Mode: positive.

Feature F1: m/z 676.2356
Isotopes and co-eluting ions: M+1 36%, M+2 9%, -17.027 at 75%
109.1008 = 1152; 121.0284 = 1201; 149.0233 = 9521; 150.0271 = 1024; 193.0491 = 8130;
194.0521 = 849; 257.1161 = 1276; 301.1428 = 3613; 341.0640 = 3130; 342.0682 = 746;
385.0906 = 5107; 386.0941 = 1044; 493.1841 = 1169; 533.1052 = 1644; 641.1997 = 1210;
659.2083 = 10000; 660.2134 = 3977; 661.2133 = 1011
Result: Losses from the precursor: H2O + NH3 to 641.1997. Fragments with one fitting formula: 109.1008 C8H13+. RT 18.7 min. CE 15.

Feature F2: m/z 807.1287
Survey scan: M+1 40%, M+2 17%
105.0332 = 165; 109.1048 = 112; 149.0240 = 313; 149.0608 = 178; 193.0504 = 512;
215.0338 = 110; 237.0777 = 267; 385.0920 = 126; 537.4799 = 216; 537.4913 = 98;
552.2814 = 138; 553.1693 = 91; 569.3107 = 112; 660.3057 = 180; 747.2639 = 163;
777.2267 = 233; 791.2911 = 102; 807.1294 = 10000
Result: Best ion formula, uncertain: C40H32KO16+. This ion alone may not settle the call. RT 18.8 min. CE 15.

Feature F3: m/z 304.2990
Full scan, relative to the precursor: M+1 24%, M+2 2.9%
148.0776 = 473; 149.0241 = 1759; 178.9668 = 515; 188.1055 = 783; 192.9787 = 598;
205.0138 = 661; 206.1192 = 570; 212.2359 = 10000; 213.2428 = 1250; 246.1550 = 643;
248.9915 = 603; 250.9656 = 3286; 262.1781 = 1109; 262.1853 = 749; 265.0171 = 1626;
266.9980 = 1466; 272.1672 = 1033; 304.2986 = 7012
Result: Best ion formula, uncertain: C21H38N+. RT 18.3 min. CE 15.

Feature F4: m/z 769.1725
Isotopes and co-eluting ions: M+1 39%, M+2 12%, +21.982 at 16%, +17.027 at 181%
121.0282 = 809 [C7H5O2+]; 149.0230 = 5464 [C8H5O3+]; 150.0267 = 446; 193.0494 = 10000 [C10H9O4+]; 194.0531 = 1160;
341.0648 = 913 [C18H13O7+]; 385.0918 = 679 [C20H17O8+]; 769.1730 = 4358 [C40H33O16+ (precursor)]
Result: [M+H]+ of C40H32O16; best candidate, uncertain: O=C1OCCOC(=O)c2ccc(cc2)C(=O)OCCOC(=O)c2ccc(cc2)C(=O)OCCOC(=O)c2ccc(cc2)C(=O)OCCOC(=O)c2ccc1cc2. RT 17.8 min. CE 15.
Chance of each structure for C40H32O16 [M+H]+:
O=C1OCCOC(=O)c2ccc(cc2)C(=O)OCCOC(=O)c2ccc(cc2)C(=O)OCCOC(=O)c2ccc(cc2)C(=O)OCCOC(=O)c2ccc1cc2: 0.54
something else: 0.46

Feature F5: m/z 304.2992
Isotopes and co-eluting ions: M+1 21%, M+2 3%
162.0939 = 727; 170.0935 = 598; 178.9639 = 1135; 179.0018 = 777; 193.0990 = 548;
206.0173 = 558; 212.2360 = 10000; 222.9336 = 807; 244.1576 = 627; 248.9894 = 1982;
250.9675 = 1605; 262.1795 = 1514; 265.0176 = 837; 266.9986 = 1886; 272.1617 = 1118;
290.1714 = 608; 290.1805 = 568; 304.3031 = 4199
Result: Best ion formula, uncertain: C21H38N+. RT 18.8 min. CE 15.

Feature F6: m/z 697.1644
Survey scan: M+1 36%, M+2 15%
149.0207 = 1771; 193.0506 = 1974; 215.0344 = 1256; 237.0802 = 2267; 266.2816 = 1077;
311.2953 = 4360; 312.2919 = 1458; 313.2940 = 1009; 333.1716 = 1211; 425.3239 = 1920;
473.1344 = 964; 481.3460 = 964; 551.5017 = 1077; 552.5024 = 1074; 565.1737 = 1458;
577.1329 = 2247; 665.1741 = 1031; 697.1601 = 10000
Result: Unknown. RT 17.8 min. CE 15.

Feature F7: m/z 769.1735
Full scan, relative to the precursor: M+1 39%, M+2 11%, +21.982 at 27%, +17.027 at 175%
121.0280 = 562 [C7H5O2+]; 149.0235 = 4636 [C8H5O3+]; 150.0264 = 350; 193.0493 = 10000 [C10H9O4+]; 194.0529 = 1097;
341.0654 = 717 [C18H13O7+]; 385.0905 = 756 [C20H17O8+]; 769.1721 = 4019 [C40H33O16+ (precursor)]
Result: [M+H]+ of C40H32O16; best candidate, uncertain: O=C1OCCOC(=O)c2ccc(cc2)C(=O)OCCOC(=O)c2ccc(cc2)C(=O)OCCOC(=O)c2ccc(cc2)C(=O)OCCOC(=O)c2ccc1cc2. RT 18.9 min. CE 15.
Chance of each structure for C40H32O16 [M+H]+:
O=C1OCCOC(=O)c2ccc(cc2)C(=O)OCCOC(=O)c2ccc(cc2)C(=O)OCCOC(=O)c2ccc(cc2)C(=O)OCCOC(=O)c2ccc1cc2: 0.54
something else: 0.46

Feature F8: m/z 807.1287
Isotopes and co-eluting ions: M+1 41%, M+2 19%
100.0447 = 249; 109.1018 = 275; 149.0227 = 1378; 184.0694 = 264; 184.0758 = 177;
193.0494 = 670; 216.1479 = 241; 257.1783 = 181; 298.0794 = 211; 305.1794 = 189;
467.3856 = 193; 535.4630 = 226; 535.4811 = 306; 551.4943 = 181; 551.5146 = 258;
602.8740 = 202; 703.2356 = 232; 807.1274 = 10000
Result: Best ion formula, uncertain: C40H32KO16+. This ion alone may not settle the call. RT 17.6 min. CE 15.

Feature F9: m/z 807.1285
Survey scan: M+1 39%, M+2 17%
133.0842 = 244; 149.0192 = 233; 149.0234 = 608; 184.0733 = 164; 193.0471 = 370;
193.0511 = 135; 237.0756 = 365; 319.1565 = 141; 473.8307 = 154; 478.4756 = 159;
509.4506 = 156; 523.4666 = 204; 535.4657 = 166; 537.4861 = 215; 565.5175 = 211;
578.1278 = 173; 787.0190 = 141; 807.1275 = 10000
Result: Best ion formula, uncertain: C40H32KO16+. This ion alone may not settle the call. RT 18.5 min. CE 15.

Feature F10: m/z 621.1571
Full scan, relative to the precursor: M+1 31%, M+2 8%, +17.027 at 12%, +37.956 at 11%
121.0287 = 2354 [C7H5O2+]; 149.0235 = 10000 [C8H5O3+]; 150.0267 = 1103; 193.0493 = 6992 [C10H9O4+]; 194.0531 = 412;
219.0653 = 408 [C12H11O4+]; 237.0751 = 1719 [C12H13O5+]; 325.0684 = 376; 341.0651 = 1592 [C18H13O7+]; 385.0895 = 2190;
385.0983 = 646; 386.0952 = 428; 429.1149 = 760; 577.1312 = 5332; 578.1249 = 547;
578.1404 = 798; 579.1360 = 386; 621.1564 = 9565 [C32H29O13+ (precursor)]
Result: [M+H]+ of C32H28O13; best candidate, uncertain: O=C1OCCOCCOC(=O)c2ccc(cc2)C(=O)OCCOC(=O)c2ccc(cc2)C(=O)OCCOC(=O)c2ccc1cc2. RT 18.2 min. CE 15.
Chance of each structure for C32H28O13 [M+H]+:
O=C1OCCOCCOC(=O)c2ccc(cc2)C(=O)OCCOC(=O)c2ccc(cc2)C(=O)OCCOC(=O)c2ccc1cc2: 0.57
something else: 0.43

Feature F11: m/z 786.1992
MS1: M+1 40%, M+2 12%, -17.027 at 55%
121.0280 = 467 [C7H5O2+]; 149.0234 = 4614 [C8H5O3+]; 193.0495 = 10000 [C10H9O4+]; 194.0532 = 1208; 341.0633 = 660;
385.0904 = 664 [C20H17O8+]; 769.1724 = 7949; 770.1765 = 4031; 771.1791 = 828
Result: [M+NH4]+ of C40H32O16; best candidate, uncertain: O=C1OCCOC(=O)c2ccc(cc2)C(=O)OCCOC(=O)c2ccc(cc2)C(=O)OCCOC(=O)c2ccc(cc2)C(=O)OCCOC(=O)c2ccc1cc2. RT 18.7 min. CE 15.
Chance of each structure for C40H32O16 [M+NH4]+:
O=C1OCCOC(=O)c2ccc(cc2)C(=O)OCCOC(=O)c2ccc(cc2)C(=O)OCCOC(=O)c2ccc(cc2)C(=O)OCCOC(=O)c2ccc1cc2: 0.53
something else: 0.47

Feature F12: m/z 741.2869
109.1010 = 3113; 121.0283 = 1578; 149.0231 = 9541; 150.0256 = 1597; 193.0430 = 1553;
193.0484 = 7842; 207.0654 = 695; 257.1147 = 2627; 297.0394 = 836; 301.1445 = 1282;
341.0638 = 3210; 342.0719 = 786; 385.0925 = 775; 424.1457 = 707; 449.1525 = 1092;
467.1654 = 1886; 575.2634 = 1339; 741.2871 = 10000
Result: Fragments with one fitting formula: 109.1010 C8H13+. The spectrum may be mixed. RT 18.5 min. CE 15.

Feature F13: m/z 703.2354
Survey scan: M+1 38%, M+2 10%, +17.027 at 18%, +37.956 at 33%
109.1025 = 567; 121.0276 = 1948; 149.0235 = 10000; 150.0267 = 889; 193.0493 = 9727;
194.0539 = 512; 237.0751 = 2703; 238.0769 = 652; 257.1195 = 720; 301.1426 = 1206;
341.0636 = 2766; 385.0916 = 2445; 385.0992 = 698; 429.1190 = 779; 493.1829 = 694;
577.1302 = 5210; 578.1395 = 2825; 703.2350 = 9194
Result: No confident match or formula. RT 18.4 min. CE 15.

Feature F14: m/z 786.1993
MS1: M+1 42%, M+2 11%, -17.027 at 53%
121.0285 = 652 [C7H5O2+]; 149.0233 = 4556 [C8H5O3+]; 150.0270 = 433; 184.0737 = 441; 193.0492 = 10000 [C10H9O4+];
194.0526 = 1074; 341.0634 = 684; 385.0909 = 576 [C20H17O8+]; 769.1731 = 8057 [C40H33O16+ (loss of NH3)]; 770.1758 = 4009;
771.1787 = 706
Result: [M+NH4]+ of C40H32O16; best candidate, uncertain: O=C1OCCOC(=O)c2ccc(cc2)C(=O)OCCOC(=O)c2ccc(cc2)C(=O)OCCOC(=O)c2ccc(cc2)C(=O)OCCOC(=O)c2ccc1cc2. RT 18.2 min. CE 15.
Chance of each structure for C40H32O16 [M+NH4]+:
O=C1OCCOC(=O)c2ccc(cc2)C(=O)OCCOC(=O)c2ccc(cc2)C(=O)OCCOC(=O)c2ccc(cc2)C(=O)OCCOC(=O)c2ccc1cc2: 0.53
something else: 0.47

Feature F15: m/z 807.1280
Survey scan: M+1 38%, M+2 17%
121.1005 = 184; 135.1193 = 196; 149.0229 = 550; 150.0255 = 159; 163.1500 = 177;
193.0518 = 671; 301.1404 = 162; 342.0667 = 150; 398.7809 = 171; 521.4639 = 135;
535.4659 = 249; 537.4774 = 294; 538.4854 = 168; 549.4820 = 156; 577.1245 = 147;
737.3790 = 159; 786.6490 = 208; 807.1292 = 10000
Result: Best ion formula, uncertain: C40H32KO16+. This ion alone may not settle the call. RT 17.9 min. CE 15.

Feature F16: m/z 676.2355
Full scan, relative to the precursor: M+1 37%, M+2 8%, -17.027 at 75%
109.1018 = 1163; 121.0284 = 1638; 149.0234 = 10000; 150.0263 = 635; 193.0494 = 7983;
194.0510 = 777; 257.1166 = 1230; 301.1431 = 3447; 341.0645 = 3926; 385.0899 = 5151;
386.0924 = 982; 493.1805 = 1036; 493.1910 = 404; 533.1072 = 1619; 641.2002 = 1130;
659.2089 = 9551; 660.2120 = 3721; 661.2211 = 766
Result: Losses from the precursor: H2O + NH3 to 641.2002. Fragments with one fitting formula: 109.1018 C8H13+. Formula candidates: C28H42N3O14S+ 0.26. RT 17.6 min. CE 15.

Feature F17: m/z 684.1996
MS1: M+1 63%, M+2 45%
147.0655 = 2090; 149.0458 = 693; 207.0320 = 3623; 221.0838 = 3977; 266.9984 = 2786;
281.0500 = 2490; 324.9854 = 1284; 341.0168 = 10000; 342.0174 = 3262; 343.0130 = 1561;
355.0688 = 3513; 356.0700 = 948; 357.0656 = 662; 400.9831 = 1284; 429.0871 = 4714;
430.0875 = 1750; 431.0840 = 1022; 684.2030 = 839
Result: Fragments with one fitting formula: 149.0458 C6H5N4O+, 147.0655 C6H11O4+. RT 18.2 min. CE 15.

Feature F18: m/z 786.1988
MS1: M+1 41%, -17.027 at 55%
121.0272 = 399; 149.0234 = 3962 [C8H5O3+]; 150.0261 = 337; 184.0725 = 667; 193.0491 = 10000 [C10H9O4+];
194.0526 = 1260; 341.0644 = 683 [C18H13O7+]; 385.0900 = 620; 769.1724 = 8711; 770.1749 = 3611;
771.1797 = 959
Result: [M+NH4]+ of C40H32O16; best candidate, uncertain: O=C1OCCOC(=O)c2ccc(cc2)C(=O)OCCOC(=O)c2ccc(cc2)C(=O)OCCOC(=O)c2ccc(cc2)C(=O)OCCOC(=O)c2ccc1cc2. RT 17.6 min. CE 15.
Chance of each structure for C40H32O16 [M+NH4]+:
O=C1OCCOC(=O)c2ccc(cc2)C(=O)OCCOC(=O)c2ccc(cc2)C(=O)OCCOC(=O)c2ccc(cc2)C(=O)OCCOC(=O)c2ccc1cc2: 0.53
something else: 0.47

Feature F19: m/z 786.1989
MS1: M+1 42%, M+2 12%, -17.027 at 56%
121.0285 = 424 [C7H5O2+]; 149.0233 = 4668 [C8H5O3+]; 150.0273 = 422; 184.0739 = 410; 193.0492 = 10000 [C10H9O4+];
194.0520 = 1050; 341.0637 = 710; 385.0905 = 587 [C20H17O8+]; 769.1724 = 8643; 770.1766 = 3931;
771.1754 = 786
Result: [M+NH4]+ of C40H32O16; best candidate, uncertain: O=C1OCCOC(=O)c2ccc(cc2)C(=O)OCCOC(=O)c2ccc(cc2)C(=O)OCCOC(=O)c2ccc(cc2)C(=O)OCCOC(=O)c2ccc1cc2. RT 18.5 min. CE 15.
Chance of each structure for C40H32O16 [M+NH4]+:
O=C1OCCOC(=O)c2ccc(cc2)C(=O)OCCOC(=O)c2ccc(cc2)C(=O)OCCOC(=O)c2ccc(cc2)C(=O)OCCOC(=O)c2ccc1cc2: 0.53
something else: 0.47

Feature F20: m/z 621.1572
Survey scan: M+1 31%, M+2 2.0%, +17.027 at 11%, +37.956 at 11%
121.0281 = 1936 [C7H5O2+]; 147.0431 = 366 [C9H7O2+]; 149.0235 = 8433 [C8H5O3+]; 150.0263 = 535; 193.0497 = 5215 [C10H9O4+];
194.0525 = 687; 237.0739 = 872; 237.0792 = 381; 325.0698 = 481 [C18H13O6+]; 341.0581 = 291;
341.0654 = 1199 [C18H13O7+]; 385.0812 = 333; 385.0916 = 1284 [C20H17O8+]; 429.1163 = 1022 [C22H21O9+ (loss of C10H8O4)]; 577.1318 = 3669 [C30H25O12+ (loss of C2H4O)];
578.1240 = 407; 578.1378 = 803; 621.1576 = 10000 [C32H29O13+ (precursor)]
Result: [M+H]+ of C32H28O13; best candidate, uncertain: O=C1OCCOCCOC(=O)c2ccc(cc2)C(=O)OCCOC(=O)c2ccc(cc2)C(=O)OCCOC(=O)c2ccc1cc2. RT 17.9 min. CE 15.
Chance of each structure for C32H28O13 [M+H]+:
O=C1OCCOCCOC(=O)c2ccc(cc2)C(=O)OCCOC(=O)c2ccc(cc2)C(=O)OCCOC(=O)c2ccc1cc2: 0.56
something else: 0.44

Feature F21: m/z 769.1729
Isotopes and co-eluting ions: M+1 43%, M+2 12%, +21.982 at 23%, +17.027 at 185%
121.0269 = 421; 149.0235 = 4597 [C8H5O3+]; 150.0265 = 422; 193.0494 = 10000 [C10H9O4+]; 194.0525 = 994;
341.0648 = 631 [C18H13O7+]; 385.0905 = 691 [C20H17O8+]; 769.1729 = 3594 [C40H33O16+ (precursor)]
Result: [M+H]+ of C40H32O16; best candidate, uncertain: O=C1OCCOC(=O)c2ccc(cc2)C(=O)OCCOC(=O)c2ccc(cc2)C(=O)OCCOC(=O)c2ccc(cc2)C(=O)OCCOC(=O)c2ccc1cc2. RT 18.0 min. CE 15.
Chance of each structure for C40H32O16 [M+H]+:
O=C1OCCOC(=O)c2ccc(cc2)C(=O)OCCOC(=O)c2ccc(cc2)C(=O)OCCOC(=O)c2ccc(cc2)C(=O)OCCOC(=O)c2ccc1cc2: 0.54
something else: 0.46

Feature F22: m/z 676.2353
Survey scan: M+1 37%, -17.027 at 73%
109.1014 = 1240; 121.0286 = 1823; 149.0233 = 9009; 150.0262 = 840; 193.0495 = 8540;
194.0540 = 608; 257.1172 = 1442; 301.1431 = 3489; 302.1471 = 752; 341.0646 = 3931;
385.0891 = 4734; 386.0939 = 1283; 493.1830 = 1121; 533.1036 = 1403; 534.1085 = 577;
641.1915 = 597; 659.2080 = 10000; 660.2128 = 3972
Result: Fragments with one fitting formula: 109.1014 C8H13+. RT 18.2 min. CE 15.

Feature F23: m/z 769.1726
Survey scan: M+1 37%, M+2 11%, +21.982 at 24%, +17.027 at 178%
121.0287 = 740 [C7H5O2+]; 149.0233 = 5220 [C8H5O3+]; 150.0260 = 487; 193.0493 = 10000 [C10H9O4+]; 194.0498 = 458;
194.0551 = 515; 341.0654 = 1029 [C18H13O7+]; 385.0899 = 983; 769.1711 = 3342 [C40H33O16+ (precursor)]
Result: [M+H]+ of C40H32O16; best candidate, uncertain: O=C1OCCOC(=O)c2ccc(cc2)C(=O)OCCOC(=O)c2ccc(cc2)C(=O)OCCOC(=O)c2ccc(cc2)C(=O)OCCOC(=O)c2ccc1cc2. RT 18.3 min. CE 15.
Chance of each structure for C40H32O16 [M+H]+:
O=C1OCCOC(=O)c2ccc(cc2)C(=O)OCCOC(=O)c2ccc(cc2)C(=O)OCCOC(=O)c2ccc(cc2)C(=O)OCCOC(=O)c2ccc1cc2: 0.54
something else: 0.46

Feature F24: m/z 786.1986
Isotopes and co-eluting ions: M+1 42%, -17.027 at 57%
121.0291 = 438 [C7H5O2+]; 149.0234 = 4016 [C8H5O3+]; 150.0262 = 360; 184.0739 = 399; 193.0492 = 10000 [C10H9O4+];
194.0523 = 1076; 341.0656 = 968 [C18H13O7+]; 385.0910 = 657 [C20H17O8+]; 769.1726 = 8076; 770.1766 = 3655;
771.1790 = 884
Result: [M+NH4]+ of C40H32O16; best candidate, uncertain: O=C1OCCOC(=O)c2ccc(cc2)C(=O)OCCOC(=O)c2ccc(cc2)C(=O)OCCOC(=O)c2ccc(cc2)C(=O)OCCOC(=O)c2ccc1cc2. RT 17.9 min. CE 15.
Chance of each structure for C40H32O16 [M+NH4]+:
O=C1OCCOC(=O)c2ccc(cc2)C(=O)OCCOC(=O)c2ccc(cc2)C(=O)OCCOC(=O)c2ccc(cc2)C(=O)OCCOC(=O)c2ccc1cc2: 0.53
something else: 0.47

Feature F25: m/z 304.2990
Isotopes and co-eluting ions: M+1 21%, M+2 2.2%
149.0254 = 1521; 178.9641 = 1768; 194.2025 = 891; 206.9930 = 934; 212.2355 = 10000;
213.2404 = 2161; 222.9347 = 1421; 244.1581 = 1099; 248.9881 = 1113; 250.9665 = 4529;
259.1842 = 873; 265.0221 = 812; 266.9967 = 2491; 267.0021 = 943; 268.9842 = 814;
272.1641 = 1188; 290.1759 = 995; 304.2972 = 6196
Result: Best ion formula, uncertain: C21H38N+. RT 18.0 min. CE 15.

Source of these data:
MS platform: Waters SYNAPT G2-S
